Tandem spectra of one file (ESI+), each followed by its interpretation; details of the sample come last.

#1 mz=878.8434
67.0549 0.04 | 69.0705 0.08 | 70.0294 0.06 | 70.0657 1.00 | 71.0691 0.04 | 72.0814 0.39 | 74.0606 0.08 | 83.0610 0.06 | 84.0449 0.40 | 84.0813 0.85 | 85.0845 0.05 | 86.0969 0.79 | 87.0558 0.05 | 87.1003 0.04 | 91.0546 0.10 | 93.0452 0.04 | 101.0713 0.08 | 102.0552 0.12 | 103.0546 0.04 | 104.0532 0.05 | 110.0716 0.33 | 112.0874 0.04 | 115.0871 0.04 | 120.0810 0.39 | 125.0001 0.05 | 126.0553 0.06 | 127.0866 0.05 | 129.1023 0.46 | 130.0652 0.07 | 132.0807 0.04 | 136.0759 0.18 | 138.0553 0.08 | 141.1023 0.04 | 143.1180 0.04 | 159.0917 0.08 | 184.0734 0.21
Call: By mass alone: 159.0917 C10H11N2+, 130.0652 C9H8N+, 120.0810 C8H10N+, 110.0716 C5H8N3+, 102.0552 C4H8NO2+, 101.0713 C4H9N2O+, 91.0546 C7H7+, 86.0969 C5H12N+, 84.0813 C5H10N+, 84.0449 C4H6NO+, 83.0610 C4H7N2+, 74.0606 C3H8NO+, 72.0814 C4H10N+, 70.0657 C4H8N+, 70.0294 C3H4NO+, 69.0705 C5H9+. Retention time: 5.9 min.

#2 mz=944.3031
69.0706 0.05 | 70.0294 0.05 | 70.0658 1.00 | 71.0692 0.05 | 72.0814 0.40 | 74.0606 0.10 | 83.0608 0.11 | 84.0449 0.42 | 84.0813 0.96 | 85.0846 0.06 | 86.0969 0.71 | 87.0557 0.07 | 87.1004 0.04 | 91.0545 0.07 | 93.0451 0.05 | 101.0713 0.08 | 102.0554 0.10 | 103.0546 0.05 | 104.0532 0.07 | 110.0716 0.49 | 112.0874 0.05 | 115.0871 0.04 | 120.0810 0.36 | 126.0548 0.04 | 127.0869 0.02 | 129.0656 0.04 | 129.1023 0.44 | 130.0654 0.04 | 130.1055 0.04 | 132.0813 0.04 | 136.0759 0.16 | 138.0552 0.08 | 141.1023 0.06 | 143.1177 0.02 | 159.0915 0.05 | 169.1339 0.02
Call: By mass alone: 120.0810 C8H10N+, 110.0716 C5H8N3+, 103.0546 C8H7+, 102.0554 C4H8NO2+, 101.0713 C4H9N2O+, 93.0451 C5H5N2+, 91.0545 C7H7+, 87.0557 C3H7N2O+, 86.0969 C5H12N+, 84.0813 C5H10N+, 84.0449 C4H6NO+, 83.0608 C4H7N2+, 74.0606 C3H8NO+, 72.0814 C4H10N+, 70.0658 C4H8N+, 69.0706 C5H9+. Retention time: 6.1 min.

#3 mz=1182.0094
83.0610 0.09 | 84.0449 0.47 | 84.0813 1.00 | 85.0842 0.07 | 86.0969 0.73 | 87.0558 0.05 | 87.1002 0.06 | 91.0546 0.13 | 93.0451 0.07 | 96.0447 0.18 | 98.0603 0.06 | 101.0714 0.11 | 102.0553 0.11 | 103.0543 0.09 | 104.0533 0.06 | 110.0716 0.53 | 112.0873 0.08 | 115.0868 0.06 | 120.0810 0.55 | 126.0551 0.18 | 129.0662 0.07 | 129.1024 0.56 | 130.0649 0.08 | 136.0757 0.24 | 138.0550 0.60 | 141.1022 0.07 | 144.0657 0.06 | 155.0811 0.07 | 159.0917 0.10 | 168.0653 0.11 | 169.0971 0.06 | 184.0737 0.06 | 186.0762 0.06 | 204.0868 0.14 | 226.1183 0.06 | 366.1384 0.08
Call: By mass alone: 159.0917 C10H11N2+, 144.0657 C6H10NO3+, 130.0649 C9H8N+, 129.0662 C5H9N2O2+, 120.0810 C8H10N+, 115.0868 C5H11N2O+, 110.0716 C5H8N3+, 103.0543 C8H7+, 102.0553 C4H8NO2+, 101.0714 C4H9N2O+, 96.0447 C5H6NO+, 93.0451 C5H5N2+, 91.0546 C7H7+, 87.0558 C3H7N2O+, 86.0969 C5H12N+, 84.0813 C5H10N+, 84.0449 C4H6NO+, 83.0610 C4H7N2+. Retention time: 5.9 min.

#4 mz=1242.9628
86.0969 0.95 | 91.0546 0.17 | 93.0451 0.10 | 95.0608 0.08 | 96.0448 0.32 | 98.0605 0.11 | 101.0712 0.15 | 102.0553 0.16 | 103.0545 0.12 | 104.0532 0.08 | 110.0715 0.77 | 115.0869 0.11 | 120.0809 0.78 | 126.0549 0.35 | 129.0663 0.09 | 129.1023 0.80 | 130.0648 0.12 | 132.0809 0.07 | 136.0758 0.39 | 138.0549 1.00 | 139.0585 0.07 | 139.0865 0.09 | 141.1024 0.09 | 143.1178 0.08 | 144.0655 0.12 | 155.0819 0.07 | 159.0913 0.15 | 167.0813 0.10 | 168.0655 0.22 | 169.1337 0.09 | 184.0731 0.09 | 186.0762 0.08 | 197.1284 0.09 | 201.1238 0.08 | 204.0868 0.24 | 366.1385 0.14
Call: By mass alone: 159.0913 C10H11N2+, 144.0655 C6H10NO3+, 132.0809 C9H10N+, 130.0648 C9H8N+, 129.0663 C5H9N2O2+, 120.0809 C8H10N+, 115.0869 C5H11N2O+, 110.0715 C5H8N3+, 103.0545 C8H7+, 102.0553 C4H8NO2+, 101.0712 C4H9N2O+, 98.0605 C5H8NO+, 96.0448 C5H6NO+, 95.0608 C5H7N2+, 93.0451 C5H5N2+, 91.0546 C7H7+, 86.0969 C5H12N+. Retention time: 5.9 min.

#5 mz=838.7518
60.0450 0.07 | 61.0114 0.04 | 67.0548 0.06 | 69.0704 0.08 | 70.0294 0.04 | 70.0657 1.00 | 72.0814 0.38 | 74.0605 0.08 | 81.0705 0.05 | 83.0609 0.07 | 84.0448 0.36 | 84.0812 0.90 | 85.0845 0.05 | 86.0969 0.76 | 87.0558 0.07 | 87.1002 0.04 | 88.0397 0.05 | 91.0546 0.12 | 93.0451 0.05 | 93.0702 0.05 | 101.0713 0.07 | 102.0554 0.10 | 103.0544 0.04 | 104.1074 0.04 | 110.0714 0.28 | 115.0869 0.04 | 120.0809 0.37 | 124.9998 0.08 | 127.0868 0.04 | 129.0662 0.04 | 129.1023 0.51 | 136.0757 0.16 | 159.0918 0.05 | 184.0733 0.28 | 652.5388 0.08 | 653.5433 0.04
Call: By mass alone: 120.0809 C8H10N+, 110.0714 C5H8N3+, 102.0554 C4H8NO2+, 101.0713 C4H9N2O+, 91.0546 C7H7+, 87.0558 C3H7N2O+, 86.0969 C5H12N+, 84.0812 C5H10N+, 84.0448 C4H6NO+, 83.0609 C4H7N2+, 74.0605 C3H8NO+, 72.0814 C4H10N+, 70.0657 C4H8N+, 69.0704 C5H9+, 67.0548 C5H7+, 60.0450 C2H6NO+. Retention time: 5.9 min.

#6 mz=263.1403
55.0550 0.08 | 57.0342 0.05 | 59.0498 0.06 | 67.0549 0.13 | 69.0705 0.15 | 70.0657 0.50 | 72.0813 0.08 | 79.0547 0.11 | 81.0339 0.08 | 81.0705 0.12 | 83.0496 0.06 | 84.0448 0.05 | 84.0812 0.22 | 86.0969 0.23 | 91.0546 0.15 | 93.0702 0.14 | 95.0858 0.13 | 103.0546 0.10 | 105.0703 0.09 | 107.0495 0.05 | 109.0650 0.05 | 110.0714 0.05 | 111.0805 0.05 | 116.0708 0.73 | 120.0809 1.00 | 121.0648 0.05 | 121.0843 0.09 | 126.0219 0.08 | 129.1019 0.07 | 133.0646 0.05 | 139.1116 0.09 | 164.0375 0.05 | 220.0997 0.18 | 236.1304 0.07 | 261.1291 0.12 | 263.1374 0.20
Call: Tentative composition C11H23N2O3S+. The call may need more than this one scan. Retention time: 2.2 min.
Peak formulas, by exact mass: 220.0997: C9H18NO3S+ loss of C2H5N; 164.0375: C5H10NO3S+ loss of C6H13N; 139.1116: C9H15O+; 133.0646: C9H9O+; 129.1019: C6H13N2O+; 126.0219: C2H8NO3S+; 121.0648: C8H9O+; 120.0809: C8H10N+; 116.0708: C5H10NO2+; 111.0805: C7H11O+; 109.0650: C7H9O+; 107.0495: C7H7O+; 105.0703: C8H9+; 103.0546: C8H7+; 95.0858: C7H11+; 93.0702: C7H9+; 91.0546: C7H7+; 86.0969: C5H12N+; 84.0812: C5H10N+; 84.0448: C4H6NO+; 83.0496: C5H7O+; 81.0705: C6H9+; 81.0339: C5H5O+; 79.0547: C6H7+; 72.0813: C4H10N+; 70.0657: C4H8N+; 69.0705: C5H9+; 67.0549: C5H7+; 59.0498: C3H7O+; 57.0342: C3H5O+; 55.0550: C4H7+
Candidates for C11H22N2O3S [M+H]+, with the chance of each: Leu-met, CSCCC(NC(=O)C(N)CC(C)C)C(=O)O: 0.27; H-Ile-Met-OH, CCC(C)C(N)C(=O)NC(CCSC)C(=O)O: 0.05; not listed: 0.68

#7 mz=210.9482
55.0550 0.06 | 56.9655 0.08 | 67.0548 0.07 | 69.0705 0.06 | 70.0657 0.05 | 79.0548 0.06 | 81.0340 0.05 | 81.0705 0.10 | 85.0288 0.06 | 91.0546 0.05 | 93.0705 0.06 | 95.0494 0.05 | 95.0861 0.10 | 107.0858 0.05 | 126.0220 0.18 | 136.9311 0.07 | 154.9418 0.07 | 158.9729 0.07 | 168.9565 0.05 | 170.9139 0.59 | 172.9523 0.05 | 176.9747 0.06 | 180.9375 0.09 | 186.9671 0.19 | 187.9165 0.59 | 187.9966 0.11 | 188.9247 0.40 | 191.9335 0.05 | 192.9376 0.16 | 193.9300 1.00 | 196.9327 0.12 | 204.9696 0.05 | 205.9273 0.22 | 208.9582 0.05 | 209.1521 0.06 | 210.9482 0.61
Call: Neutral losses: H2O to 192.9376. Retention time: 1.0 min.

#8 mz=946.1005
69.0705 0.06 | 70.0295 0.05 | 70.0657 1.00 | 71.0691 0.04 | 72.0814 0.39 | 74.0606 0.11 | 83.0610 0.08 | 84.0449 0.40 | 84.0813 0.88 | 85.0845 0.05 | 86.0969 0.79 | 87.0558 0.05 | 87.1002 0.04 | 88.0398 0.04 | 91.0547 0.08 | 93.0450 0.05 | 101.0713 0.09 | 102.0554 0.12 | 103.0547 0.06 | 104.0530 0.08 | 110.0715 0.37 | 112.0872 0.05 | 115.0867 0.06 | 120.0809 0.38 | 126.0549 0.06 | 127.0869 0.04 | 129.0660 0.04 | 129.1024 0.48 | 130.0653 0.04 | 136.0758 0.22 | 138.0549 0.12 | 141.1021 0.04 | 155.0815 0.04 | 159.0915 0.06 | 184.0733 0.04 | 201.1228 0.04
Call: By mass alone: 159.0915 C10H11N2+, 120.0809 C8H10N+, 115.0867 C5H11N2O+, 112.0872 C5H10N3+, 110.0715 C5H8N3+, 103.0547 C8H7+, 102.0554 C4H8NO2+, 101.0713 C4H9N2O+, 91.0547 C7H7+, 87.0558 C3H7N2O+, 86.0969 C5H12N+, 84.0813 C5H10N+, 84.0449 C4H6NO+, 83.0610 C4H7N2+, 74.0606 C3H8NO+, 72.0814 C4H10N+, 70.0657 C4H8N+, 70.0295 C3H4NO+, 69.0705 C5H9+. Retention time: 6.0 min.

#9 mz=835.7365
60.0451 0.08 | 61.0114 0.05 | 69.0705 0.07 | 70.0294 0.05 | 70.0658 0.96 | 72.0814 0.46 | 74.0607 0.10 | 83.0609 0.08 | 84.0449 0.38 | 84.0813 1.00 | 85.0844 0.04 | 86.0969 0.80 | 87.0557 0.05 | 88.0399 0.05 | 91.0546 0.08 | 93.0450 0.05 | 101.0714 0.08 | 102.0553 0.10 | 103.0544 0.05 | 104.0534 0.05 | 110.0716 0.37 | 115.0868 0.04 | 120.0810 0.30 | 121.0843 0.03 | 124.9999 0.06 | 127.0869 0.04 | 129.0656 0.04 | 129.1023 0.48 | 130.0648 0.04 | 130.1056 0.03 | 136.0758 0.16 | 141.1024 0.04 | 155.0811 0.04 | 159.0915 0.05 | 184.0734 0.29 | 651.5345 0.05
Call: By mass alone: 159.0915 C10H11N2+, 120.0810 C8H10N+, 110.0716 C5H8N3+, 103.0544 C8H7+, 102.0553 C4H8NO2+, 101.0714 C4H9N2O+, 93.0450 C5H5N2+, 91.0546 C7H7+, 86.0969 C5H12N+, 84.0813 C5H10N+, 84.0449 C4H6NO+, 83.0609 C4H7N2+, 74.0607 C3H8NO+, 72.0814 C4H10N+, 70.0658 C4H8N+, 70.0294 C3H4NO+, 69.0705 C5H9+, 60.0451 C2H6NO+. Retention time: 6.0 min.

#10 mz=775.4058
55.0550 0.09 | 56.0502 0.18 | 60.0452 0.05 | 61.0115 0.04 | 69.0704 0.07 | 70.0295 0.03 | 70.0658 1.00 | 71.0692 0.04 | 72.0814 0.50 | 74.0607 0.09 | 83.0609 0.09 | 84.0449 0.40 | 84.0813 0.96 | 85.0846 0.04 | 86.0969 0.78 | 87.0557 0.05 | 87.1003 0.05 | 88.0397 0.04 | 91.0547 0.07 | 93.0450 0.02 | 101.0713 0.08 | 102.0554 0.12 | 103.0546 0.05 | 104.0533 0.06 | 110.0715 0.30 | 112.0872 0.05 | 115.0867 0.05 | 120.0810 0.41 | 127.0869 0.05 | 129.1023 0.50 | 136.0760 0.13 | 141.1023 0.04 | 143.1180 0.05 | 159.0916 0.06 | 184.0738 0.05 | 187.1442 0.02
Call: By mass alone: 159.0916 C10H11N2+, 120.0810 C8H10N+, 115.0867 C5H11N2O+, 112.0872 C5H10N3+, 110.0715 C5H8N3+, 102.0554 C4H8NO2+, 101.0713 C4H9N2O+, 91.0547 C7H7+, 87.0557 C3H7N2O+, 86.0969 C5H12N+, 84.0813 C5H10N+, 84.0449 C4H6NO+, 83.0609 C4H7N2+, 74.0607 C3H8NO+, 72.0814 C4H10N+, 70.0658 C4H8N+, 69.0704 C5H9+, 60.0452 C2H6NO+, 56.0502 C3H6N+, 55.0550 C4H7+. Retention time: 6.0 min.

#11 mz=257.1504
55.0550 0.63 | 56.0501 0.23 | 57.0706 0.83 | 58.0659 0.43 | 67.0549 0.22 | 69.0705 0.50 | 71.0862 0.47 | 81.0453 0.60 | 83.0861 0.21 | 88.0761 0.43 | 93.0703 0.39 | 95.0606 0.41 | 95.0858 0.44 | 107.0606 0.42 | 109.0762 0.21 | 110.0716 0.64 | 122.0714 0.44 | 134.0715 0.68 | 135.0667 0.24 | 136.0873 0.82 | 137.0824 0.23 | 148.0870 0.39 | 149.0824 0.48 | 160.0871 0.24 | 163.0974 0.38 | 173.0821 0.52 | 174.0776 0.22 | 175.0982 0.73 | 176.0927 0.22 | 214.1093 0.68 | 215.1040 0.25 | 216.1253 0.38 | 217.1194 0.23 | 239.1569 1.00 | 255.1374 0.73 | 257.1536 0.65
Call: Tentative composition C13H17N6+. This ion alone may not settle the call. Retention time: 4.4 min.
Peak formulas, by exact mass: 257.1536: precursor; 217.1194: C10H13N6+ loss of C3H4; 216.1253: C11H14N5+ loss of C2H3N; 215.1040: C10H11N6+ loss of C3H6; 214.1093: C11H12N5+ loss of C2H5N; 176.0927: C8H10N5+ loss of C5H7N; 175.0982: C9H11N4+ loss of C4H6N2; 174.0776: C8H8N5+ loss of C5H9N; 173.0821: C9H9N4+ loss of C4H8N2; 163.0974: C8H11N4+ loss of C5H6N2; 160.0871: C9H10N3+ loss of C4H7N3; 149.0824: C7H9N4+; 148.0870: C8H10N3+; 137.0824: C6H9N4+; 136.0873: C7H10N3+; 135.0667: C6H7N4+; 134.0715: C7H8N3+; 122.0714: C6H8N3+; 110.0716: C5H8N3+; 109.0762: C6H9N2+; 107.0606: C6H7N2+; 95.0858: C7H11+; 95.0606: C5H7N2+; 93.0703: C7H9+; 83.0861: C6H11+; 81.0453: C4H5N2+; 71.0862: C5H11+; 69.0705: C5H9+; 67.0549: C5H7+; 58.0659: C3H8N+; 57.0706: C4H9+; 56.0501: C3H6N+; 55.0550: C4H7+

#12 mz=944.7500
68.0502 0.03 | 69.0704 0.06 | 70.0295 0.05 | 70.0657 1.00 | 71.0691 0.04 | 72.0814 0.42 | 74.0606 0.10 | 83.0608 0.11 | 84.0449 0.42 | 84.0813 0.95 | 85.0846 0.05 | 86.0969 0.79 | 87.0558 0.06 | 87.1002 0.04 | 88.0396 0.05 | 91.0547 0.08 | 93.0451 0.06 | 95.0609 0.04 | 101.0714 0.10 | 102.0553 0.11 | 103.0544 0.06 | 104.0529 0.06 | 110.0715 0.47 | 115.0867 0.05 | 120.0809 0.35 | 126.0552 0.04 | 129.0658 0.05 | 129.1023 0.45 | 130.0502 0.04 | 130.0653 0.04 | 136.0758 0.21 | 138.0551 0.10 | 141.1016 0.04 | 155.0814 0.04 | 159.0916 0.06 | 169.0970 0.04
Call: By mass alone: 159.0916 C10H11N2+, 120.0809 C8H10N+, 115.0867 C5H11N2O+, 110.0715 C5H8N3+, 103.0544 C8H7+, 102.0553 C4H8NO2+, 101.0714 C4H9N2O+, 93.0451 C5H5N2+, 91.0547 C7H7+, 88.0396 C3H6NO2+, 87.0558 C3H7N2O+, 86.0969 C5H12N+, 84.0813 C5H10N+, 84.0449 C4H6NO+, 83.0608 C4H7N2+, 74.0606 C3H8NO+, 72.0814 C4H10N+, 70.0657 C4H8N+, 70.0295 C3H4NO+, 69.0704 C5H9+. Retention time: 6.0 min.

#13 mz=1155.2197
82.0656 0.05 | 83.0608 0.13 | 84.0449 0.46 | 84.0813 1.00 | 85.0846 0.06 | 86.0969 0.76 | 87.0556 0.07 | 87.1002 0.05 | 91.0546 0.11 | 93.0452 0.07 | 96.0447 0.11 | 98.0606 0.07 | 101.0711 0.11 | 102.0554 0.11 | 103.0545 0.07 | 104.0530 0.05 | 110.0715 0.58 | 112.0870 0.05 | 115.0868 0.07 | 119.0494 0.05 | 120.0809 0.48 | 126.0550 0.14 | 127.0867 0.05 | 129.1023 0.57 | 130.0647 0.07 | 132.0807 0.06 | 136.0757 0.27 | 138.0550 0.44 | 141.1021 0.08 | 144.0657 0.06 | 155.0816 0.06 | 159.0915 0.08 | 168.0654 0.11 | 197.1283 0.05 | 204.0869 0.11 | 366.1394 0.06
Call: By mass alone: 159.0915 C10H11N2+, 144.0657 C6H10NO3+, 132.0807 C9H10N+, 130.0647 C9H8N+, 120.0809 C8H10N+, 115.0868 C5H11N2O+, 112.0870 C5H10N3+, 110.0715 C5H8N3+, 103.0545 C8H7+, 102.0554 C4H8NO2+, 101.0711 C4H9N2O+, 98.0606 C5H8NO+, 96.0447 C5H6NO+, 93.0452 C5H5N2+, 91.0546 C7H7+, 87.0556 C3H7N2O+, 86.0969 C5H12N+, 84.0813 C5H10N+, 84.0449 C4H6NO+, 83.0608 C4H7N2+. Retention time: 6.0 min.

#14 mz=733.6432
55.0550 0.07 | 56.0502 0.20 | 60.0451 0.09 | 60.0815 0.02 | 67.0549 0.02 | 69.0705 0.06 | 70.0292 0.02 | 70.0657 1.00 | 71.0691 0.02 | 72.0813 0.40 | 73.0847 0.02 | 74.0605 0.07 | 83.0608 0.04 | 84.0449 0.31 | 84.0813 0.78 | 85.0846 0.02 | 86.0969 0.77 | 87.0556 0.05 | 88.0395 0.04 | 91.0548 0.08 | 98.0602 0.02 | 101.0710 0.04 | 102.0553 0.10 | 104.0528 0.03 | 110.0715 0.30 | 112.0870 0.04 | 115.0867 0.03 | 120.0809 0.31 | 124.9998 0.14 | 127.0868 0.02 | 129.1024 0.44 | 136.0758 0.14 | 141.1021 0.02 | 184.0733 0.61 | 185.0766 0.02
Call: By mass alone: 120.0809 C8H10N+, 110.0715 C5H8N3+, 102.0553 C4H8NO2+, 91.0548 C7H7+, 87.0556 C3H7N2O+, 86.0969 C5H12N+, 84.0813 C5H10N+, 84.0449 C4H6NO+, 74.0605 C3H8NO+, 72.0813 C4H10N+, 70.0657 C4H8N+, 69.0705 C5H9+, 60.0451 C2H6NO+, 56.0502 C3H6N+, 55.0550 C4H7+. Retention time: 6.0 min.

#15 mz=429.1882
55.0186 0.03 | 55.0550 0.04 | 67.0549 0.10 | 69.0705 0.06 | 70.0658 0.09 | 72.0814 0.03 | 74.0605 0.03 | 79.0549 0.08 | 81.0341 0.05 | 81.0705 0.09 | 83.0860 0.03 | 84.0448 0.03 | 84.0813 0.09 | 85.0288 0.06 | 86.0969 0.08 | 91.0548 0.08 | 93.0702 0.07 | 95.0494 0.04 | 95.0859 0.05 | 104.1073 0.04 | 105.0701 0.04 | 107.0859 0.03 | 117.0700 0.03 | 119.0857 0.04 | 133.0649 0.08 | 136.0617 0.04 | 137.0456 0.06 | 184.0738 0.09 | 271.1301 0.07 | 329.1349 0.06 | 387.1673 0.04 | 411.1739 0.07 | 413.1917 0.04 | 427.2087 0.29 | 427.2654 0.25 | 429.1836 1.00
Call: By mass alone: 119.0857 C9H11+, 117.0700 C9H9+, 107.0859 C8H11+, 105.0701 C8H9+, 104.1073 C5H14NO+, 95.0859 C7H11+, 93.0702 C7H9+, 91.0548 C7H7+, 86.0969 C5H12N+, 85.0288 C4H5O2+, 84.0813 C5H10N+, 84.0448 C4H6NO+, 83.0860 C6H11+, 81.0705 C6H9+, 81.0341 C5H5O+, 79.0549 C6H7+, 74.0605 C3H8NO+, 72.0814 C4H10N+, 70.0658 C4H8N+, 69.0705 C5H9+, 67.0549 C5H7+, 55.0550 C4H7+, 55.0186 C3H3O+. Retention time: 2.6 min.

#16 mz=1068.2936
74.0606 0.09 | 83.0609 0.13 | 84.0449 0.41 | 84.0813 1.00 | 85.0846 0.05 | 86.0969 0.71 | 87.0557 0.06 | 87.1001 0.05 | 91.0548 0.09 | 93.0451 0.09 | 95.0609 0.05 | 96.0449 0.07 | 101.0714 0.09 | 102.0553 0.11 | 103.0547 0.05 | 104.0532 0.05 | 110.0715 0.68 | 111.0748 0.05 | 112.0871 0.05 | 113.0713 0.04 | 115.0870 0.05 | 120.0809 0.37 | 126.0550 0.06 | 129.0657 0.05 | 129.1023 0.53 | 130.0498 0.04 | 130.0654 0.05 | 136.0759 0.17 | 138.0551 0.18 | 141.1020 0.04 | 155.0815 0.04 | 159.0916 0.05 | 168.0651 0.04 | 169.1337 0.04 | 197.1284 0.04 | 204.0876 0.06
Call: By mass alone: 120.0809 C8H10N+, 115.0870 C5H11N2O+, 112.0871 C5H10N3+, 110.0715 C5H8N3+, 103.0547 C8H7+, 102.0553 C4H8NO2+, 101.0714 C4H9N2O+, 96.0449 C5H6NO+, 93.0451 C5H5N2+, 91.0548 C7H7+, 87.0557 C3H7N2O+, 86.0969 C5H12N+, 84.0813 C5H10N+, 84.0449 C4H6NO+, 83.0609 C4H7N2+, 74.0606 C3H8NO+. Retention time: 6.0 min.

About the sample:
Organism or sample type: Mus musculus
Instrument: Q Exactive
Material: heart slices
Latitude and longitude as deposited: 35.19 N, 97.44 W
Extract: methanol-water (1:1)
Method: C8 column, positive mode, Q Exactive
Dataset: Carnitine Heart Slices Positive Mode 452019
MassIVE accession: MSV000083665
